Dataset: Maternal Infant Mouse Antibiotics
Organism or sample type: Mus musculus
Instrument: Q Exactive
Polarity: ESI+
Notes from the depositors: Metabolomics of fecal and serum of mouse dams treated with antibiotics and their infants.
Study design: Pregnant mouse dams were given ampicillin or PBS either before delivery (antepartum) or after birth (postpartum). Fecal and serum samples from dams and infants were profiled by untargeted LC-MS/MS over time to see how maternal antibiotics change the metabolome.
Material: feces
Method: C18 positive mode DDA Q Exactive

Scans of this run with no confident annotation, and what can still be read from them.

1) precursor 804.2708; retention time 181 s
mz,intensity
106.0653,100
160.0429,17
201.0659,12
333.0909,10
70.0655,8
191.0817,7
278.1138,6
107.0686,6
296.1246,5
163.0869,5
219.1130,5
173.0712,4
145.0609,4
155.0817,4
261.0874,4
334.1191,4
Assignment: Small ions: 106.0653 C7H8N+, 70.0655 C4H8N+.

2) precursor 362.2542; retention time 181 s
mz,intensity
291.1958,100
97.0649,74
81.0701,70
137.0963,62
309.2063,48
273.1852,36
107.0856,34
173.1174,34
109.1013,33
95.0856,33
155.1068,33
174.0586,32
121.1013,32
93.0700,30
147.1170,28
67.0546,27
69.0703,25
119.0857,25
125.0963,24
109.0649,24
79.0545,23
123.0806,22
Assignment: [M+NH4]+ of C18H32O6; a weak lead is delta14-9-PhytoF, CCC(O)C=CC(O)C1CC(O)C(CCCCCCCC(=O)O)O1 or something close to it. Confidence 0.59.
Chance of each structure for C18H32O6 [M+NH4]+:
- delta14-10-PhytoF, CCC(O)C=CC1OC(C(O)CCCCCCCC(=O)O)CC1O, p=13%
- delta14-9-PhytoF, CCC(O)C=CC(O)C1CC(O)C(CCCCCCCC(=O)O)O1, p=9%
- delta10-13-PhytoF, CCC1OC(C(O)C=CC(O)CCCCCCCC(=O)O)CC1O, p=4%
- FA 18:2+4O, CCC(O)C1CC(O)C(C=CC(O)CCCCCCCC(=O)O)O1, p=4%
- not listed, p=70%
Peaks:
- 67.0546 C5H7+
- 69.0703 C5H9+
- 79.0545 C6H7+
- 81.0701 C6H9+
- 93.0700 C7H9+
- 95.0856 C7H11+
- 97.0649 C6H9O+
- 107.0856 C8H11+
- 109.0649 C7H9O+
- 109.1013 C8H13+
- 119.0857 C9H11+
- 121.1013 C9H13+
- 123.0806 C8H11O+
- 125.0963 C8H13O+
- 137.0963 C9H13O+
- 147.1170 C11H15+
- 155.1068 C9H15O2+
- 173.1174 C9H17O3+ (C9H19NO3 lost)
- 273.1852 C18H25O2+ (H11NO4 lost)
- 291.1958 C18H27O3+ (H9NO3 lost)
- 309.2063 C18H29O4+ (2 H2O + NH3 lost)

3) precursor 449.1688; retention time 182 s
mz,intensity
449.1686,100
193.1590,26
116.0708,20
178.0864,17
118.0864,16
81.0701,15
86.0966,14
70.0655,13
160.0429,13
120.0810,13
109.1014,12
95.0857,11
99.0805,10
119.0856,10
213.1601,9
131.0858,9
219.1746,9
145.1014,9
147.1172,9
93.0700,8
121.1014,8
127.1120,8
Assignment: Small ions: 147.1172 C11H15+, 145.1014 C11H13+, 131.0858 C10H11+, 127.1120 C8H15O+, 121.1014 C9H13+, 120.0810 C8H10N+, 119.0856 C9H11+, 118.0864 C5H12NO2+, 116.0708 C5H10NO2+, 109.1014 C8H13+, 99.0805 C6H11O+, 95.0857 C7H11+, 93.0700 C7H9+, 86.0966 C5H12N+, 81.0701 C6H9+, 70.0655 C4H8N+.

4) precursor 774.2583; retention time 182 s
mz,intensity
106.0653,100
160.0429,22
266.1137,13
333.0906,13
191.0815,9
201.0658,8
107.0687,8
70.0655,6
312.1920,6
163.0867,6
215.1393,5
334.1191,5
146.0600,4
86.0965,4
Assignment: Tentative composition C34H44N7O10S2+. Confidence 0.69.
Chance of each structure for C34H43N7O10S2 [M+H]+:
- CC1(C)SC(C(NC(=O)C(N)c2ccccc2)C(=O)NC(C(=O)NC(C(=O)NCC(=O)O)C2NC(C(=O)O)C(C)(C)S2)c2ccccc2)NC1C(=O)O (in silico), p=5%
- CC1(C)SC(C(NC(=O)C(N)c2ccccc2)C(=O)NC(C(=O)NC(C(=O)O)C2NC(C(=O)NCC(=O)O)C(C)(C)S2)c2ccccc2)NC1C(=O)O (in silico), p=5%
- not listed, p=90%
Peaks:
- 70.0655 C4H8N+
- 86.0965 C5H12N+
- 106.0653 C7H8N+
- 146.0600 C9H8NO+
- 160.0429 C6H10NO2S+
- 163.0867 C9H11N2O+
- 191.0815 C10H11N2O2+
- 215.1393 C10H19N2O3+
- 266.1137 C12H16N3O4+
- 312.1920 C15H26N3O4+

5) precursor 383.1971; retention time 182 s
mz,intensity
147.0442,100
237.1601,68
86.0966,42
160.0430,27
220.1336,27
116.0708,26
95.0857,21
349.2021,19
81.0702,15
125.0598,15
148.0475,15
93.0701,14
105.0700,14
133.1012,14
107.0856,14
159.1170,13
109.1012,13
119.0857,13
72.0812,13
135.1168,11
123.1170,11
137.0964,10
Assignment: Tentative composition C22H27N2O4+. Confidence 0.66.
Chance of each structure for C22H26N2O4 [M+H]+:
- CC1=CCC(C)(C)C=CC(=NOC(=O)c2cccc([N+](=O)[O-])c2)C(C)=CCC1, p=8%
- CC1=CCC(C)(C)C=CC(=NOC(=O)c2ccc([N+](=O)[O-])cc2)C(C)=CCC1, p=7%
- NCCCCN(C(=O)C=Cc1ccc(O)cc1)C(=O)CCc1ccc(O)cc1 (in silico), p=4%
- not listed, p=81%
Peaks:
- 72.0812 C4H10N+
- 81.0702 C6H9+
- 86.0966 C5H12N+
- 93.0701 C7H9+
- 95.0857 C7H11+
- 105.0700 C8H9+
- 107.0856 C8H11+
- 109.1012 C8H13+
- 116.0708 C5H10NO2+
- 119.0857 C9H11+
- 123.1170 C9H15+
- 125.0598 C7H9O2+
- 133.1012 C10H13+
- 135.1168 C10H15+
- 137.0964 C9H13O+
- 147.0442 C9H7O2+
- 159.1170 C12H15+
- 220.1336 C13H18NO2+ (C9H9NO2 lost)
- 237.1601 C13H21N2O2+ (C9H6O2 lost)

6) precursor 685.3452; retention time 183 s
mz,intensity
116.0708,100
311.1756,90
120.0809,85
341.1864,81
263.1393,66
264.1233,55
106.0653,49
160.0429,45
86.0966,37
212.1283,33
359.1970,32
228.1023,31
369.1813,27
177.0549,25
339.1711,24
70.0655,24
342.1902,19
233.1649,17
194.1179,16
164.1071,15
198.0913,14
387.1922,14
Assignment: Tentative composition C35H49N4O10+. Confidence 0.52.
Peaks:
- 70.0655 C4H8N+
- 86.0966 C5H12N+
- 106.0653 C7H8N+
- 116.0708 C5H10NO2+
- 120.0809 C8H10N+
- 164.1071 C10H14NO+
- 177.0549 C10H9O3+
- 194.1179 C11H16NO2+
- 198.0913 C13H12NO+
- 212.1283 C11H18NO3+
- 228.1023 C14H14NO2+
- 233.1649 C14H21N2O+
- 263.1393 C14H19N2O3+
- 264.1233 C14H18NO4+
- 311.1756 C19H23N2O2+
- 339.1711 C20H23N2O3+
- 341.1864 C20H25N2O3+
- 359.1970 C20H27N2O4+
- 369.1813 C21H25N2O4+
- 387.1922 C21H27N2O5+

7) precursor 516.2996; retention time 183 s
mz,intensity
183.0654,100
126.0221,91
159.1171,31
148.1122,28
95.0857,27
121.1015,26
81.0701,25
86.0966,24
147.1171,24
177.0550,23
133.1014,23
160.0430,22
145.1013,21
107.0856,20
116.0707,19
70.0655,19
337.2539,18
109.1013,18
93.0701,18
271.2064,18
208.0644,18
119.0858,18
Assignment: [M+H]+ of C26H45NO7S; probably Taurocholic acid, CC(CCC(=O)NCCS(=O)(=O)O)C1CCC2C3C(O)CC4CC(O)CCC4(C)C3CC(O)C12C or a near isomer. Likely class: Steroids and steroid derivatives. Confidence 0.73.
Chance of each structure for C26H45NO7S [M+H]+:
- CC(CCC(=O)NCCS(=O)(=O)O)C1CCC2C3(O)CCC4CC(O)CCC4(C)C3CC(O)C12C, p=9%
- taurohyocholic acid, CC(CCC(=O)NCCS(=O)(=O)O)C1CCC2C3C(O)C(O)C4CC(O)CCC4(C)C3CCC12C, p=6%
- Taurocholic acid, CC(CCC(=O)NCCS(=O)(=O)O)C1CCC2C3C(O)CC4CC(O)CCC4(C)C3CC(O)C12C, p=4%
- not listed, p=81%
Peaks:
- 70.0655 C4H8N+
- 81.0701 C6H9+
- 86.0966 C5H12N+
- 93.0701 C7H9+
- 95.0857 C7H11+
- 107.0856 C8H11+
- 109.1013 C8H13+
- 116.0707 C5H10NO2+
- 119.0858 C9H11+
- 121.1015 C9H13+
- 126.0221 C2H8NO3S+
- 133.1014 C10H13+
- 145.1013 C11H13+
- 147.1171 C11H15+
- 148.1122 C10H14N+
- 159.1171 C12H15+
- 160.0430 C6H10NO2S+
- 177.0550 C10H9O3+
- 183.0654 C9H11O4+
- 208.0644 C7H14NO4S+
- 271.2064 C19H27O+
- 337.2539 C24H33O+ (C2H13NO6S lost)

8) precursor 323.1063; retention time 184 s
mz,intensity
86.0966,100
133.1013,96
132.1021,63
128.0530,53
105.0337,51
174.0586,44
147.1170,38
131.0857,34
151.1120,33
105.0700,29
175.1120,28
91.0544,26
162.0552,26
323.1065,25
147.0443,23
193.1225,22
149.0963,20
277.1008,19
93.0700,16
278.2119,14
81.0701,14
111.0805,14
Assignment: Mass differences fit CH2O2 to 277.1008. Ranked ion formulas (unconfirmed): C15H19N2O4S+ (97% of fragment height). The first would be C15H18N2O4S as [M+H]+. Under C15H19N2O4S+: main product ions: 277.1008 C14H17N2O2S+, 193.1225 C12H17O2+, 175.1120 C12H15O+, 174.0586 C7H12NO2S+, 162.0552 C9H8NO2+, 151.1120 C10H15O+, 149.0963 C10H13O+, 147.1170 C11H15+, 147.0443 C9H7O2+, 133.1013 C10H13+, 132.1021 C6H14NO2+, 131.0857 C10H11+, 128.0530 C6H10NS+, 111.0805 C7H11O+, 105.0700 C8H9+, 105.0337 C7H5O+, 93.0700 C7H9+, 91.0544 C7H7+, 86.0966 C5H12N+, 81.0701 C6H9+.

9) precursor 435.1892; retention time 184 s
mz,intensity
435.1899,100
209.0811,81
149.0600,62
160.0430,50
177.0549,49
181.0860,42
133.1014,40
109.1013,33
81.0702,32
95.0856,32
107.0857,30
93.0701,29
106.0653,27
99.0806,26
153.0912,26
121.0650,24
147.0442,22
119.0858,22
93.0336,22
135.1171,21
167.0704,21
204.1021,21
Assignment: Ion C23H28N2NaO5+, likely [M+Na]+ of C23H28N2O5; structure open. Likely class: Cinnamic acids and derivatives. This ion alone may not settle the call. Confidence 0.86.
Peaks:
- 81.0702 C6H9+
- 93.0336 C6H5O+
- 93.0701 C7H9+
- 95.0856 C7H11+
- 99.0806 C6H11O+
- 106.0653 C7H8N+
- 107.0857 C8H11+
- 109.1013 C8H13+
- 119.0858 C9H11+
- 121.0650 C8H9O+
- 133.1014 C10H13+
- 135.1171 C10H15+
- 147.0442 C9H7O2+
- 149.0600 C9H9O2+
- 153.0912 C9H13O2+
- 167.0704 C9H11O3+
- 177.0549 C10H9O3+
- 181.0860 C10H13O3+
- 204.1021 C12H14NO2+
- 209.0811 C11H13O4+
- 435.1899 precursor

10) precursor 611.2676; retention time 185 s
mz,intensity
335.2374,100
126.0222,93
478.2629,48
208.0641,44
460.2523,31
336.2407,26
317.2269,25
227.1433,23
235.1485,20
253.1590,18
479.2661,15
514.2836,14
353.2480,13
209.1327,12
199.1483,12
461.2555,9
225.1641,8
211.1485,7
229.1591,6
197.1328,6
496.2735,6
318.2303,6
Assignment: Ion C26H47N2O10S2+, likely [M+NH4]+ of C26H43NO10S2; structure open. Confidence 0.83.
Peaks:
- 126.0222 C2H8NO3S+
- 197.1328 C15H17+
- 199.1483 C15H19+
- 208.0641 C7H14NO4S+
- 211.1485 C16H19+
- 225.1641 C17H21+
- 227.1433 C16H19O+
- 229.1591 C16H21O+
- 514.2836 C26H44NO7S+ (H3NO3S lost)

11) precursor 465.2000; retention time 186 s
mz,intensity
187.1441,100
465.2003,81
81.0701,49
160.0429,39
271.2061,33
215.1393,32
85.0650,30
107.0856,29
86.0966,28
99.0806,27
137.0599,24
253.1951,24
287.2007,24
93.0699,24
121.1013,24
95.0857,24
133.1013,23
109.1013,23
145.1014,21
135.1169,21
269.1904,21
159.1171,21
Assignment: Ion C24H30N2NaO6+, likely [M+Na]+ of C24H30N2O6; structure open. This ion alone may not settle the call. Confidence 0.89.
Peaks:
- 81.0701 C6H9+
- 85.0650 C5H9O+
- 86.0966 C5H12N+
- 93.0699 C7H9+
- 95.0857 C7H11+
- 99.0806 C6H11O+
- 107.0856 C8H11+
- 109.1013 C8H13+
- 121.1013 C9H13+
- 133.1013 C10H13+
- 135.1169 C10H15+
- 137.0599 C8H9O2+
- 145.1014 C11H13+
- 159.1171 C12H15+
- 187.1441 C9H19N2O2+
- 215.1393 C10H19N2O3+
- 253.1951 C19H25+
- 269.1904 C19H25O+ (C5H5N2NaO5 lost)
- 271.2061 C19H27O+ (C5H3N2NaO5 lost)
- 287.2007 C19H27O2+ (C5H3N2NaO4 lost)
- 465.2003 precursor

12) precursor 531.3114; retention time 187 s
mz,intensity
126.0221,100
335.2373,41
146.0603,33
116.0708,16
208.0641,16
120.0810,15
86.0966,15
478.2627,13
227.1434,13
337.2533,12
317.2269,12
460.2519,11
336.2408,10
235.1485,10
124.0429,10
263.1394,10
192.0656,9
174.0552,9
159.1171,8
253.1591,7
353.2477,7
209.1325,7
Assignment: Ion C26H47N2O7S+, likely [M+NH4]+ of C26H43NO7S; structure open. This scan alone may not settle the call. Confidence 0.82.
Peaks:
- 86.0966 C5H12N+
- 116.0708 C5H10NO2+
- 120.0810 C8H10N+
- 124.0429 C3H10NO2S+
- 126.0221 C2H8NO3S+
- 146.0603 C9H8NO+
- 159.1171 C12H15+
- 174.0552 C10H8NO2+
- 192.0656 C10H10NO3+
- 208.0641 C7H14NO4S+
- 227.1434 C16H19O+
- 263.1394 C14H19N2O3+
- 460.2519 C26H38NO4S+ (H9NO3 lost)
- 478.2627 C26H40NO5S+ (2 H2O + NH3 lost)

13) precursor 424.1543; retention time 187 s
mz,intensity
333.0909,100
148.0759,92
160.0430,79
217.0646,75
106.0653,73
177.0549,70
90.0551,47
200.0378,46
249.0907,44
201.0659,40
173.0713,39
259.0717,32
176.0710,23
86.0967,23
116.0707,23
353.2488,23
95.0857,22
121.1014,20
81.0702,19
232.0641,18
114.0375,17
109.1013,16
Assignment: Ion C19H26N3O6S+, likely [M+H]+ of C19H25N3O6S; structure open. Confidence 0.89.
Peaks:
- 81.0702 C6H9+
- 86.0967 C5H12N+
- 90.0551 C3H8NO2+
- 95.0857 C7H11+
- 106.0653 C7H8N+
- 109.1013 C8H13+
- 114.0375 C5H8NS+
- 116.0707 C5H10NO2+
- 121.1014 C9H13+
- 148.0759 C9H10NO+
- 160.0430 C6H10NO2S+
- 173.0713 C10H9N2O+
- 176.0710 C10H10NO2+
- 177.0549 C10H9O3+
- 200.0378 C8H10NO3S+
- 201.0659 C11H9N2O2+
- 232.0641 C9H14NO4S+ (C10H12N2O2 lost)
- 259.0717 C13H11N2O4+ (C6H15NO2S lost)
- 333.0909 C16H17N2O4S+ (C3H9NO2 lost)

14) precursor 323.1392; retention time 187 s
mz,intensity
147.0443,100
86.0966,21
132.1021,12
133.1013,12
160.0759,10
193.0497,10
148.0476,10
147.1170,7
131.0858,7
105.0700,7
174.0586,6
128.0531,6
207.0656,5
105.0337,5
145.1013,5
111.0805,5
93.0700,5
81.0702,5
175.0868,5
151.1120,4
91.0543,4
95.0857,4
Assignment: [M+H]+ of C19H18N2O3; probably N-(p-Coumaroyl) serotonin, O=C(C=Cc1ccc(O)cc1)NCCc1c[nH]c2ccc(O)cc12 or a near isomer. Confidence 0.76.
Chance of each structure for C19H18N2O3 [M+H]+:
- N-(p-Coumaroyl) serotonin, O=C(C=Cc1ccc(O)cc1)NCCc1c[nH]c2ccc(O)cc12, p=28%
- not listed, p=72%
Peaks:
- 81.0702 C6H9+
- 86.0966 C5H12N+
- 91.0543 C7H7+
- 93.0700 C7H9+
- 95.0857 C7H11+
- 105.0337 C7H5O+
- 105.0700 C8H9+
- 111.0805 C7H11O+
- 131.0858 C10H11+ (C9H8N2O3 lost)
- 133.1013 C10H13+ (C9H6N2O3 lost)
- 145.1013 C11H13+ (C8H6N2O3 lost)
- 147.0443 C9H7O2+ (C10H12N2O lost)
- 147.1170 C11H15+ (C8H4N2O3 lost)
- 160.0759 C10H10NO+ (C9H9NO2 lost)
- 175.0868 C10H11N2O+ (C9H8O2 lost)

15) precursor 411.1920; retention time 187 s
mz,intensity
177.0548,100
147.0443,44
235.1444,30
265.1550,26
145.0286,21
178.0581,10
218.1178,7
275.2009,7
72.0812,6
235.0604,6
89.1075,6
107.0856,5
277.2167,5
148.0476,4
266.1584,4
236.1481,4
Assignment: Likely COc1cc(C=CC(=O)NCCCCNC(=O)C=Cc2ccc(O)cc2)ccc1O (C23H26N2O5, [M+H]+). Likely class: Cinnamic acids and derivatives. Confidence 0.71.
Chance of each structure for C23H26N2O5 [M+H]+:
- COc1cc(C=CC(=O)NCCCCNC(=O)C=Cc2ccc(O)cc2)ccc1O, p=71%
- Coumaroyl feruloylputrescine, COc1cc(C=CC(=O)N(CCCCN)C(=O)C=Cc2ccc(O)cc2)ccc1O, p=4%
- not listed, p=25%
Peaks:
- 72.0812 C4H10N+
- 89.1075 C4H13N2+
- 107.0856 C8H11+
- 145.0286 C9H5O2+
- 147.0443 C9H7O2+ coumaroyl acylium
- 177.0548 C10H9O3+ feruloyl acylium
- 218.1178 C13H16NO2+ (*CCCCNC(=O)C=Cc1ccc(O)cc1)
- 235.0604 C12H11O5+ (C11H16N2 lost)
- 235.1444 C13H19N2O2+ (*NCCCCNC(=O)C=Cc1ccc(O)cc1)
- 265.1550 C14H21N2O3+ (C9H6O2 lost)

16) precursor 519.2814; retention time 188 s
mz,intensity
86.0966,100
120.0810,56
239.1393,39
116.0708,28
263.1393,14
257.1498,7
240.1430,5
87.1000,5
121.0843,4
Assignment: Tentative composition C26H39N4O7+. Likely class: Carboxylic acids and derivatives. Confidence 0.80.
Peaks:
- 86.0966 C5H12N+
- 116.0708 C5H10NO2+
- 120.0810 C8H10N+
- 239.1393 C12H19N2O3+
- 257.1498 C12H21N2O4+
- 263.1393 C14H19N2O3+

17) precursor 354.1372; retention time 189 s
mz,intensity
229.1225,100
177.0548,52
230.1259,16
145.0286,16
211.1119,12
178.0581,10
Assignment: Ranked ion formulas (unconfirmed): C17H24NO5S+ (78% of fragment height).

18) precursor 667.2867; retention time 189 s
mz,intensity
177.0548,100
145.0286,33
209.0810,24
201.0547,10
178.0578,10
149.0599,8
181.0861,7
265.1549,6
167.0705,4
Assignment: Tentative composition C35H43N2O11+. Confidence 0.75.
Peaks:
- 145.0286 C9H5O2+
- 149.0599 C9H9O2+
- 167.0705 C9H11O3+
- 177.0548 C10H9O3+
- 181.0861 C10H13O3+
- 201.0547 C12H9O3+
- 209.0810 C11H13O4+
- 265.1549 C14H21N2O3+

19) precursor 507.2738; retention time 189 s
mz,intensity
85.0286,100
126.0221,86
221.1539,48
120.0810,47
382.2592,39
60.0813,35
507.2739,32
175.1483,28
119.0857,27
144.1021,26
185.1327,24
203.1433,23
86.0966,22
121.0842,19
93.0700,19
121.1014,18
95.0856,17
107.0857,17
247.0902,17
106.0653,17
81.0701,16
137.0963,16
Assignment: Tentative composition C23H43N2O8S+. Confidence 0.52.
Peaks:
- 60.0813 C3H10N+
- 81.0701 C6H9+
- 85.0286 C4H5O2+
- 86.0966 C5H12N+
- 93.0700 C7H9+
- 95.0856 C7H11+
- 106.0653 C7H8N+
- 107.0857 C8H11+
- 119.0857 C9H11+
- 120.0810 C8H10N+
- 121.1014 C9H13+
- 126.0221 C2H8NO3S+
- 137.0963 C9H13O+
- 144.1021 C7H14NO2+
- 175.1483 C13H19+
- 185.1327 C14H17+
- 203.1433 C14H19O+
- 221.1539 C14H21O2+
- 247.0902 C13H15N2OS+
- 382.2592 C21H36NO5+ (C2H7NO3S lost)
- 507.2739 precursor

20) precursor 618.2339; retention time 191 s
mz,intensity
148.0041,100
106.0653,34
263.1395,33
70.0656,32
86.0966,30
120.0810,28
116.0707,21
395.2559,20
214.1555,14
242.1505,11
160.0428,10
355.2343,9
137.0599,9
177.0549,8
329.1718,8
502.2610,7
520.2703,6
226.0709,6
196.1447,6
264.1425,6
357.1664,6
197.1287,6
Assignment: Small ions: 137.0599 C8H9O2+, 120.0810 C8H10N+, 116.0707 C5H10NO2+, 106.0653 C7H8N+, 86.0966 C5H12N+, 70.0656 C4H8N+.

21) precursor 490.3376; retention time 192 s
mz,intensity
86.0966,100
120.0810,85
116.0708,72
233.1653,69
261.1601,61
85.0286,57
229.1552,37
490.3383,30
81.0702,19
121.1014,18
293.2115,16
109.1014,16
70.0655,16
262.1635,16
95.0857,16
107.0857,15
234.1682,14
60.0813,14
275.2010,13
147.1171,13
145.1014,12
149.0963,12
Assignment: Tentatively the lipid CAR 18:1;O4 (C25H47NO8, [M+H]+). Confidence 0.54.
Peaks:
- 60.0813 C3H10N+
- 70.0655 C4H8N+
- 81.0702 C6H9+
- 85.0286 C4H5O2+
- 86.0966 C5H12N+
- 95.0857 C7H11+
- 107.0857 C8H11+
- 109.1014 C8H13+
- 116.0708 C5H10NO2+
- 120.0810 C8H10N+
- 121.1014 C9H13+
- 145.1014 C11H13+
- 147.1171 C11H15+
- 149.0963 C10H13O+
- 490.3383 precursor

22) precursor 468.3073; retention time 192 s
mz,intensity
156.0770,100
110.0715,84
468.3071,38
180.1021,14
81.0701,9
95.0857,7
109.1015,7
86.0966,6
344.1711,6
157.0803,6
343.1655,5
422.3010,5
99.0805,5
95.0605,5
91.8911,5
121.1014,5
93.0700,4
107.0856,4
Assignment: Ion C24H42N3O6+, likely [M+H]+ of C24H41N3O6; structure open. Likely class: Carboxylic acids and derivatives. This scan alone may not settle the call. Confidence 0.88.
Peaks:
- 81.0701 C6H9+
- 86.0966 C5H12N+
- 93.0700 C7H9+
- 95.0605 C5H7N2+
- 95.0857 C7H11+
- 99.0805 C6H11O+
- 107.0856 C8H11+
- 109.1015 C8H13+
- 110.0715 C5H8N3+
- 121.1014 C9H13+
- 156.0770 C6H10N3O2+
- 180.1021 C10H14NO2+
- 422.3010 C23H40N3O4+ (CH2O2 lost)
- 468.3071 precursor
